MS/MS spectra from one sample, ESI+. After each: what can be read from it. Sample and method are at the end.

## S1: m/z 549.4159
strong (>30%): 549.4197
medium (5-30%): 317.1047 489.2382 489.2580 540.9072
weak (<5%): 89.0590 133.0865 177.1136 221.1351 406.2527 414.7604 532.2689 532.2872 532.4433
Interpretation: Fragments with one fitting formula: 133.0865 C6H13O3+, 89.0590 C4H9O2+. Commonly read as 133.0865 (polyethylene glycol unit), though other structures fit. Formula: undetermined. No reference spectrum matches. It comes off at 220 s.

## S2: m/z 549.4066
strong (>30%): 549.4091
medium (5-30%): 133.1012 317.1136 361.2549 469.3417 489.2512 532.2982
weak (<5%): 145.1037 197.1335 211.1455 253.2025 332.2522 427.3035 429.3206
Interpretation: Fragments with one fitting formula: 133.1012 C10H13+. Formula: undetermined. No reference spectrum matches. It comes off at 272 s.

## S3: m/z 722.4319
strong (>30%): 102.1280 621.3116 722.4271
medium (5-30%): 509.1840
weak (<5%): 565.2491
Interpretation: Fragments with one fitting formula: 102.1280 C6H16N+. Formula candidates: C35H64NO14+ 0.34. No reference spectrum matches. It comes off at 278 s.

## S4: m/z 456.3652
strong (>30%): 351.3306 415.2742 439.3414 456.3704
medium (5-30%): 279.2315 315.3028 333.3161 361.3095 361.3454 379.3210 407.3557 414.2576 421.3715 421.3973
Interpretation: C26H50NO5+; most likely C26H46O5 as [M+NH4]+. No structure assigned. It comes off at 240 s.
Candidates for C26H46O5 [M+NH4]+, with the chance of each: CCCCCCCCCCCCCCCCCC=C1CC(CO)(COC(C)=O)OC1=O (0.23) | something else (0.77)

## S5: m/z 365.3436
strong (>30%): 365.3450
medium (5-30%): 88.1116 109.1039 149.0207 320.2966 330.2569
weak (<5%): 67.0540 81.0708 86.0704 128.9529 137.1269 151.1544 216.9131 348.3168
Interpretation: Mass differences fit NH3 to 348.3168. Fragments with one fitting formula: 88.1116 C5H14N+, 86.0704 C3H8N3+, 81.0708 C6H9+, 67.0540 C5H7+. Formula: undetermined. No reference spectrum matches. It comes off at 217 s.

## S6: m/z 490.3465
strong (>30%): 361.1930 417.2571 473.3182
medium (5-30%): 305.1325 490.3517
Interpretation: Mass differences fit NH3 to 473.3182. Ion formula probably C29H49NO3P+. Class: Benzene and substituted derivatives. It comes off at 276 s.
Candidates for C29H45O3P [M+NH4]+, with the chance of each: bis(2,4-ditert-butylphenyl) methyl phosphite, COP(Oc1ccc(C(C)(C)C)cc1C(C)(C)C)Oc1ccc(C(C)(C)C)cc1C(C)(C)C (0.30) | CC(C)(C)c1ccc(OP(C)(=O)Oc2ccc(C(C)(C)C)cc2C(C)(C)C)c(C(C)(C)C)c1 (0.11) | something else (0.59)

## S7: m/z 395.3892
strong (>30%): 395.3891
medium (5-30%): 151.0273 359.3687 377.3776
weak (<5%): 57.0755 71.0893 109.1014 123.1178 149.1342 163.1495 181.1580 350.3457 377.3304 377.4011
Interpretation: Mass differences fit H2O to 377.3776, 2 H2O to 359.3687. Ion formula probably C26H51O2+. It comes off at 223 s.

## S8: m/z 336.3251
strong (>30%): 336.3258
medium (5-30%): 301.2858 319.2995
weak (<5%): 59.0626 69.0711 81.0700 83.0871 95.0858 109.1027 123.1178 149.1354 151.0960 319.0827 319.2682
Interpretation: Mass differences fit NH3 to 319.2995. Ion formula probably C22H42NO+. It comes off at 231 s.

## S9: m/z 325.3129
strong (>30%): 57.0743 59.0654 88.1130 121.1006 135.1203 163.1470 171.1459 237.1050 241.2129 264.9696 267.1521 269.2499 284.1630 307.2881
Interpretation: Mass differences fit C4H8 to 269.2499. Fragments with one fitting formula: 121.1006 C9H13+, 88.1130 C5H14N+. Formula: undetermined. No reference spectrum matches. It comes off at 238 s.

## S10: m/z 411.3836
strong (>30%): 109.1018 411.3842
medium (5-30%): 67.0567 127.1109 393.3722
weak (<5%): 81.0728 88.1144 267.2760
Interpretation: Mass differences fit H2O to 393.3722. Ion formula C26H51O3+; adduct and structure open. Class: Fatty Acyls. A better scan would help confirm this. It comes off at 274 s.

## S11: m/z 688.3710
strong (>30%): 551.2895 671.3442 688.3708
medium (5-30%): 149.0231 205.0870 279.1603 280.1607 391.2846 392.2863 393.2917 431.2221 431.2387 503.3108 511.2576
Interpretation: Mass differences fit NH3 to 671.3442. Formula: undetermined. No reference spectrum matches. It comes off at 219 s.

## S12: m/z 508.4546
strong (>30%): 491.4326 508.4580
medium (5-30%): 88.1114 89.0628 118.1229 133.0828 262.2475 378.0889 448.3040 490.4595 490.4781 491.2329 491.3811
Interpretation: C28H62NO6+; most likely C28H58O6 as [M+NH4]+. No structure assigned. A better scan would help confirm this. It comes off at 272 s.
Candidates for C28H58O6 [M+NH4]+, with the chance of each: 2-[2-[2-[2-(2-octadecoxyethoxy)ethoxy]ethoxy]ethoxy]ethanol, CCCCCCCCCCCCCCCCCCOCCOCCOCCOCCOCCO (0.39) | something else (0.61)

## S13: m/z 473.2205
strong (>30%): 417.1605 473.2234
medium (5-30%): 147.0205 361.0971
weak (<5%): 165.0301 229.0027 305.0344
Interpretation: Formula candidates: C23H39O6P2+ 0.13. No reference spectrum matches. It comes off at 270 s.

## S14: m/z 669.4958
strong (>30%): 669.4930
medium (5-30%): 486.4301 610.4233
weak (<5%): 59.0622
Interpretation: Mass differences fit C3H9N to 610.4233. C35H71N2NaO6P+; most likely C35H71N2O6P as [M+Na]+. No structure assigned. Class: Sphingolipids. It comes off at 260 s.

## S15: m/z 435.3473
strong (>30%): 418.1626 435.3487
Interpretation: Ion formula probably C27H47O4+. A better scan would help confirm this. Much of the strong signal is not assigned to this ion. It comes off at 269 s.

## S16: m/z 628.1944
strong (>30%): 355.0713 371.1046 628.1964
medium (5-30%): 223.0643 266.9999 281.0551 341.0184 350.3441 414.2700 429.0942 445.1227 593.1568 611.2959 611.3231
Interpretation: Reads as siloxane background ion. It comes off at 236 s.

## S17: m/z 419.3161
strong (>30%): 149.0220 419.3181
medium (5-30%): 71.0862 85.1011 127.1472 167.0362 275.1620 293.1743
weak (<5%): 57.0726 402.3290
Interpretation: Ion formula probably C26H43O4+. This spectrum alone may not be enough to confirm it. It comes off at 256 s.

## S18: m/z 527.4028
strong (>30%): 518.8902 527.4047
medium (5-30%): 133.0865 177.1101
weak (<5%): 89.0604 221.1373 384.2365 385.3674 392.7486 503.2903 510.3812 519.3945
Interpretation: Fragments with one fitting formula: 133.0865 C6H13O3+, 89.0604 C4H9O2+. Commonly read as 133.0865 (polyethylene glycol unit), though other structures fit. Formula: undetermined. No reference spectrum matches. It comes off at 220 s.

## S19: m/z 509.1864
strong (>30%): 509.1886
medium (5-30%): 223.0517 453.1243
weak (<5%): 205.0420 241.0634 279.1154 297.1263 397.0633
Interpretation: Reads as metal adduct ion. It comes off at 281 s.

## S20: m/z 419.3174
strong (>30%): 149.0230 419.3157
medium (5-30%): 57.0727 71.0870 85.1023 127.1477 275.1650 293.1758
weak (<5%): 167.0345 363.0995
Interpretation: Likely Diisononyl phthalate, CC(C)CCCCCCOC(=O)c1ccccc1C(=O)OCCCCCCC(C)C or a close isomer (C26H42O4, [M+H]+). Class: Benzene and substituted derivatives. It comes off at 276 s.
Candidates for C26H42O4 [M+H]+, with the chance of each: Diisononyl phthalate, CC(C)CCCCCCOC(=O)c1ccccc1C(=O)OCCCCCCC(C)C (0.76) | Bis(3,5,5-trimethylhexyl) phthalate, CC(CCOC(=O)c1ccccc1C(=O)OCCC(C)CC(C)(C)C)CC(C)(C)C (0.08) | something else (0.16)

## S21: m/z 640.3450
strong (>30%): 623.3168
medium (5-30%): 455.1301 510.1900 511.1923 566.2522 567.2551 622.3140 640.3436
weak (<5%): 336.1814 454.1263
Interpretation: Mass differences fit NH3 to 623.3168. Formula: undetermined. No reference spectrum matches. It comes off at 282 s.

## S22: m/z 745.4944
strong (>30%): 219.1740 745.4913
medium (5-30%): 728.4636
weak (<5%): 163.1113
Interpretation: [M+NH4]+ of C44H61N3O6; best candidate, uncertain: CC(C)(C)c1cc(Cn2c(=O)n(Cc3cc(C(C)(C)C)c(O)c(C(C)(C)C)c3)c(=O)n(Cc3cc(C(C)(C)C)c(O)c(C(C)(C)C)c3)c2=O)ccc1O. It comes off at 249 s.
Candidates for C44H61N3O6 [M+NH4]+, with the chance of each: CC(C)(C)c1cc(Cn2c(=O)n(Cc3cc(C(C)(C)C)c(O)c(C(C)(C)C)c3)c(=O)n(Cc3cc(C(C)(C)C)c(O)c(C(C)(C)C)c3)c2=O)ccc1O (0.67) | something else (0.33)

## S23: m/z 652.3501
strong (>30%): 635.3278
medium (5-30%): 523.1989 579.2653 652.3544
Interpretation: Ion formula probably C34H56NO7P2+. It comes off at 224 s.

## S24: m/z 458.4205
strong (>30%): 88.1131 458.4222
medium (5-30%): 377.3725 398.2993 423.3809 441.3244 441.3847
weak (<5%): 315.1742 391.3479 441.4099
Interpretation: Fragments with one fitting formula: 88.1131 C5H14N+. Formula candidates: C27H56NO4+ 0.15. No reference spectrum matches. It comes off at 248 s.

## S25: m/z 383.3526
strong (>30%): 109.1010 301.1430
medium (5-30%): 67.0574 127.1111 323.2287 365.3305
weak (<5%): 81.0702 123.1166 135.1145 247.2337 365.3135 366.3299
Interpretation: Ion formula C24H47O3+; adduct and structure open. Another ion of the same compound would help confirm this. It comes off at 217 s.

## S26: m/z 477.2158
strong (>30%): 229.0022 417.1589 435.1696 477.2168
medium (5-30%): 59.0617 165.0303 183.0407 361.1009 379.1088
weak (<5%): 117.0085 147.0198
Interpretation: Mass differences fit C3H6 to 435.1696. Ion formula probably C22H39O7P2+. It comes off at 233 s.

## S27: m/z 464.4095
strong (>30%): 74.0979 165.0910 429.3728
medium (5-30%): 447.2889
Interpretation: Mass differences fit H2O + NH3 to 429.3728. C29H54NO3+; most likely C29H50O3 as [M+NH4]+. No structure assigned. It comes off at 215 s.
Candidates for C29H50O3 [M+NH4]+, with the chance of each: Cc1c(C)c2c(c(C)c1O)CCC(C)(CCCC(C)CCCC(C)CCCC(C)(C)O)O2 (0.25) | 13-hydroxy-alpha-tocopherol, Cc1c(C)c2c(c(C)c1O)CCC(C)(CCCC(C)CCCC(C)CCCC(C)CO)O2 (0.09) | Tocopherylquinone, CC1=C(C)C(=O)C(CCC(C)(O)CCCC(C)CCCC(C)CCCC(C)C)=C(C)C1=O (0.08) | Cc1c(C)c2c(c(C)c1O)CCC(C)(CCCC(C)CCCC(C)CCC(O)C(C)C)O2 (0.05) | Cc1c(C)c(O)c(C=CC(C)CCCC(C)CCCC(C)CCCC(C)(C)O)c(C)c1O (0.04) | something else (0.49)

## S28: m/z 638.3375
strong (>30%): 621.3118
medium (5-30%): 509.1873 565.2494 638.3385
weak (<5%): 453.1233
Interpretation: Mass differences fit NH3 to 621.3118. Ion formula probably C33H54NO7P2+. It comes off at 273 s.
Candidates for C33H50O7P2 [M+NH4]+, with the chance of each: CC(C)(C)c1ccc(OP2OCC3(CO2)COP(=O)(Oc2ccc(C(C)(C)C)cc2C(C)(C)C)OC3)c(C(C)(C)C)c1 (0.39) | something else (0.61)

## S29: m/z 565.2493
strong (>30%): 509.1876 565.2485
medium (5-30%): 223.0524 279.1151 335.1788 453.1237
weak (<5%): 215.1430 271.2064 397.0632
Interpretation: Mass differences fit C4H8 to 509.1876. Ion formula probably C29H43O7P2+. It comes off at 279 s.

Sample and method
Species named by the depositors: Homo sapiens
Sample metadata: method: reversed-phase LC-MS QTOF positive mode; neuropathy: Neuropathy; clinical group: Pre-diabetic
Study: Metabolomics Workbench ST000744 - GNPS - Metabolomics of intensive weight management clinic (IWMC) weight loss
